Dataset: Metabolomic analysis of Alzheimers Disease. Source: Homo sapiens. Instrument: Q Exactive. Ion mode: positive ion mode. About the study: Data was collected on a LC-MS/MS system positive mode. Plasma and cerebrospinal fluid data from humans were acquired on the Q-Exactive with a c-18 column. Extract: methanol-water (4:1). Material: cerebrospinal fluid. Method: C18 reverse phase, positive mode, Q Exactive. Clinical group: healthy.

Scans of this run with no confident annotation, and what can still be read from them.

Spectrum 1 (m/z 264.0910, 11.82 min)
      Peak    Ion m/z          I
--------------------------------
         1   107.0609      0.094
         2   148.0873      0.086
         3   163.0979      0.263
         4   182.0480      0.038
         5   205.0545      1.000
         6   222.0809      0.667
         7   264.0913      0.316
Ranked ion formulas (unconfirmed): C11H14N5OS+ 0.78. If right, neutral C11H13N5OS, [M+H]+. If C11H14N5OS+: assigned ions: 222.0809 C9H12N5S+, 205.0545 C9H9N4S+, 163.0979 C8H11N4+, 148.0873 C8H10N3+, 107.0609 C6H7N2+. Losses from the precursor: C2H2O to 222.0809.

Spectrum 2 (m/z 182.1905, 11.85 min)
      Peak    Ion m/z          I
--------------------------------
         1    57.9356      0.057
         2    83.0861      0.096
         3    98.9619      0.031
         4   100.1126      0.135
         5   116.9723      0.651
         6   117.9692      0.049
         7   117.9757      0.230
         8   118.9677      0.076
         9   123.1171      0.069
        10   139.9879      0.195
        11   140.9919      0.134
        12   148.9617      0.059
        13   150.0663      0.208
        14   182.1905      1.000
The ion is C12H24N+. Some main peaks are unassigned, so the spectrum may be mixed.

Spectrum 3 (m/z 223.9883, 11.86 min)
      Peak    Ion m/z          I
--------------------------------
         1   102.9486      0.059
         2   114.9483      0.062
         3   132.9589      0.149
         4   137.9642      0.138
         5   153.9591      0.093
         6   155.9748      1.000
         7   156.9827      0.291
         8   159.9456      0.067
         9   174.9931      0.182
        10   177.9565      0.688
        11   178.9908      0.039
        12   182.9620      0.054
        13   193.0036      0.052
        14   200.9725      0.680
Reads as inorganic or metal-containing ion.

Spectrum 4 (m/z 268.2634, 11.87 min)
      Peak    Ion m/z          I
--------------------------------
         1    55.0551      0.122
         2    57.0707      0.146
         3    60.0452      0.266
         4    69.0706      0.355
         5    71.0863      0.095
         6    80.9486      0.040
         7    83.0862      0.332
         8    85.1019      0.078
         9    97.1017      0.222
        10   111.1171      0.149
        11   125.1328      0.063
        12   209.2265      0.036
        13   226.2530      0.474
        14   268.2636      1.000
Best ion formula, uncertain: C17H34NO+.
Peaks:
- 55.0551 C4H7+
- 57.0707 C4H9+
- 60.0452 C2H6NO+
- 69.0706 C5H9+
- 71.0863 C5H11+
- 83.0862 C6H11+
- 85.1019 C6H13+
- 97.1017 C7H13+
- 111.1171 C8H15+
- 125.1328 C9H17+
- 209.2265 C15H29+
- 226.2530 C15H32N+
- 268.2636 C17H34NO+ precursor

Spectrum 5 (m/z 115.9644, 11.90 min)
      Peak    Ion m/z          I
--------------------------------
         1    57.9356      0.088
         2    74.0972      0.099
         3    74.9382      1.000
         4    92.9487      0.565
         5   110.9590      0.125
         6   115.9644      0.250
Reads as inorganic or metal-containing ion.

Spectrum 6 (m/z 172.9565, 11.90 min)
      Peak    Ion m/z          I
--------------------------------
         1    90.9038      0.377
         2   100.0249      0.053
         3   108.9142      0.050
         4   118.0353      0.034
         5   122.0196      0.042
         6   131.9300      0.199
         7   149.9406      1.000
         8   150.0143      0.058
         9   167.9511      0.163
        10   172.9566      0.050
Reads as inorganic or metal-containing ion.

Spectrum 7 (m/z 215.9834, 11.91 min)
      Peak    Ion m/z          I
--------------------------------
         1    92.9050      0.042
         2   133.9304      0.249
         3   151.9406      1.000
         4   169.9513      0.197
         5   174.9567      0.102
Reads as inorganic or metal-containing ion.

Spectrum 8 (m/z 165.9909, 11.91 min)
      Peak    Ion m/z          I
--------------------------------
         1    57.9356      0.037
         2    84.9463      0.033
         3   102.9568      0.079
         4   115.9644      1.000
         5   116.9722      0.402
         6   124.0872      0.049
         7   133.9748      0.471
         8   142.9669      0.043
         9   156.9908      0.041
Reads as inorganic or metal-containing ion.

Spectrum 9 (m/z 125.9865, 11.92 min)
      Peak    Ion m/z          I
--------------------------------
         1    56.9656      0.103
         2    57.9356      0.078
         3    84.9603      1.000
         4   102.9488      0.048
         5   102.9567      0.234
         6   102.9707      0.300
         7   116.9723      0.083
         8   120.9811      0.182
Reads as inorganic or metal-containing ion.

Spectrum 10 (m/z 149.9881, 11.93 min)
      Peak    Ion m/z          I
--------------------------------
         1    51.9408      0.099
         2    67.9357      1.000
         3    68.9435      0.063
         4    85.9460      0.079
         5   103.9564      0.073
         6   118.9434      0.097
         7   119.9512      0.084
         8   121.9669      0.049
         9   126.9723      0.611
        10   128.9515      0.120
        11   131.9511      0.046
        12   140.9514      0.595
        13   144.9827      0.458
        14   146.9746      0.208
Reads as inorganic or metal-containing ion.

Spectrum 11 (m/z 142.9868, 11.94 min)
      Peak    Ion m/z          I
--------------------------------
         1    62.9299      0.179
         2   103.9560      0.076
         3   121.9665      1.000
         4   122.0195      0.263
Reads as inorganic or metal-containing ion.

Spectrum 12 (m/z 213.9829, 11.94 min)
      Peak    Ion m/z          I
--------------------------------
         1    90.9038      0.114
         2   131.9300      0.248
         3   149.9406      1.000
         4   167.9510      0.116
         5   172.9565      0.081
Reads as inorganic or metal-containing ion.

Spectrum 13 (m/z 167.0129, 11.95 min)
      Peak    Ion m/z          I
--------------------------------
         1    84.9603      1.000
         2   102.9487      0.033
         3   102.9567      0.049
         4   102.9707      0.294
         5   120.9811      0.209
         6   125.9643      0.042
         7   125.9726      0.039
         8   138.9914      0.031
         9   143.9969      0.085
Reads as inorganic or metal-containing ion.

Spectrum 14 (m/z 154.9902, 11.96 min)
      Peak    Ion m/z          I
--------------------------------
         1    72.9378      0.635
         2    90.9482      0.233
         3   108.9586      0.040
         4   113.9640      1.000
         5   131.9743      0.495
Reads as inorganic or metal-containing ion.

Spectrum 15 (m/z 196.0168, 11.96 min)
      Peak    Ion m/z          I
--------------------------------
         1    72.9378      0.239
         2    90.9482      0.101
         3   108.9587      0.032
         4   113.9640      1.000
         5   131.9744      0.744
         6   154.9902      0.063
Reads as inorganic or metal-containing ion.

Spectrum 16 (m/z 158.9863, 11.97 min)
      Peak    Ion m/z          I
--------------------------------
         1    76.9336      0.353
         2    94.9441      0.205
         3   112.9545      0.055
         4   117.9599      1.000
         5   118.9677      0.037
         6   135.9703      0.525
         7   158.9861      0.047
Reads as inorganic or metal-containing ion.

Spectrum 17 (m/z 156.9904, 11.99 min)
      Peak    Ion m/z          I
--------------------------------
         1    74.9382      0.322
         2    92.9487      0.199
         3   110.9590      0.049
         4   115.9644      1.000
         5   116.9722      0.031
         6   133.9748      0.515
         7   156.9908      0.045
Reads as inorganic or metal-containing ion.

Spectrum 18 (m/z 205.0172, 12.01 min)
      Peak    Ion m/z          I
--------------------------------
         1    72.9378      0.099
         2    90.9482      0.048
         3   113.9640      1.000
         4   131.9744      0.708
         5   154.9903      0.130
Reads as inorganic or metal-containing ion.

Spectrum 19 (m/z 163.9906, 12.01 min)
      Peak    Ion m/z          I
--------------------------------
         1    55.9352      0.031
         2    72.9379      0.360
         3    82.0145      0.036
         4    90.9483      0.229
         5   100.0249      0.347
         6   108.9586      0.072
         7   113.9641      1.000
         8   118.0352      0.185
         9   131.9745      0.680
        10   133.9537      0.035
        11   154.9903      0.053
Reads as iron adduct ion (FeC5H6N3+).

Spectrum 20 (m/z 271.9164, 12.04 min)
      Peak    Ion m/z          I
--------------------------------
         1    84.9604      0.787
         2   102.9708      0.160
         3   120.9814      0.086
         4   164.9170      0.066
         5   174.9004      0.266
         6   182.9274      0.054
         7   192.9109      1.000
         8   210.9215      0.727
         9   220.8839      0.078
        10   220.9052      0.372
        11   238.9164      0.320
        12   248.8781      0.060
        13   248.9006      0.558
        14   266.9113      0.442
Reads as inorganic or metal-containing ion.

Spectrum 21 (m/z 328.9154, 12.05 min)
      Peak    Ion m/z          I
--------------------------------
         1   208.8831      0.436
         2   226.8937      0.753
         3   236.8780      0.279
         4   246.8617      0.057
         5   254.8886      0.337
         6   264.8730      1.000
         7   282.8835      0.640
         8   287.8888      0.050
Reads as inorganic or metal-containing ion.

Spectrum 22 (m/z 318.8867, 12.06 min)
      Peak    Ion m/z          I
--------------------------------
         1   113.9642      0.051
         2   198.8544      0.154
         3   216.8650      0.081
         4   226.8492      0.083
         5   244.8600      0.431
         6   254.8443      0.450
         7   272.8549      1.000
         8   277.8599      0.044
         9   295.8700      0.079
Reads as inorganic or metal-containing ion.

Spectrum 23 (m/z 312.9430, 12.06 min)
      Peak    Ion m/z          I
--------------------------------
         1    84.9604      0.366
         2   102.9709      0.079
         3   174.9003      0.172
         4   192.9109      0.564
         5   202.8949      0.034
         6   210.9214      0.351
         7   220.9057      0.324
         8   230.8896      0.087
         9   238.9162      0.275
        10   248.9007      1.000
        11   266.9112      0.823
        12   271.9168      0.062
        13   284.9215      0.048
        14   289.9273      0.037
Reads as inorganic or metal-containing ion.

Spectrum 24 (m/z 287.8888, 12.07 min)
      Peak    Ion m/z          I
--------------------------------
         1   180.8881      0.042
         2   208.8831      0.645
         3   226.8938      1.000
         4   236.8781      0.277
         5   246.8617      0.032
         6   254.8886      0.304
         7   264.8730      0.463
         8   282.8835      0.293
Reads as inorganic or metal-containing ion.

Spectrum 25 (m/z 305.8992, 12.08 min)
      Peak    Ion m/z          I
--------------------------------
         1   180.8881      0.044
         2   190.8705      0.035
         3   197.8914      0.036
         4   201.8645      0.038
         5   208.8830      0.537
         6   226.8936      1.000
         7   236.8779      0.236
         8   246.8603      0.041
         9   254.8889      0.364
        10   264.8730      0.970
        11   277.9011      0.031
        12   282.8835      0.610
Reads as inorganic or metal-containing ion.

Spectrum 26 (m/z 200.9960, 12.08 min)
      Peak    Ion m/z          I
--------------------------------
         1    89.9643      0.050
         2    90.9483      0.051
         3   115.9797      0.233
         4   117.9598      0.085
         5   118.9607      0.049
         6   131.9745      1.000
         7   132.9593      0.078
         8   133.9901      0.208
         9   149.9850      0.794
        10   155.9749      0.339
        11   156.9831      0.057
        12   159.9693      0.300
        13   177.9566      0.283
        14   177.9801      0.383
Reads as inorganic or metal-containing ion.

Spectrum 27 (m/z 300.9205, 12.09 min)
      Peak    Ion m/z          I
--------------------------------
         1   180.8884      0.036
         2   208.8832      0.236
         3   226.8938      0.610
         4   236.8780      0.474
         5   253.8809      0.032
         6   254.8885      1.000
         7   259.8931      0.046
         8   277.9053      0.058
Reads as inorganic or metal-containing ion.

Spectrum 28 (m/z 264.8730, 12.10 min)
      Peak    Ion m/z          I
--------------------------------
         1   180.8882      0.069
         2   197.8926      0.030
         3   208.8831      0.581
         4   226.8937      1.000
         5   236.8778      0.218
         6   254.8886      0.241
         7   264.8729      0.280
Reads as inorganic or metal-containing ion.

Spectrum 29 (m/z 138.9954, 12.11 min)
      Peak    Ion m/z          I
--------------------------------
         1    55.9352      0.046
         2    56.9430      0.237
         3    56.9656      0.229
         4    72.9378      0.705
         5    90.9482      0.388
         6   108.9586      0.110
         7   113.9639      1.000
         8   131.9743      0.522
Reads as inorganic or metal-containing ion.
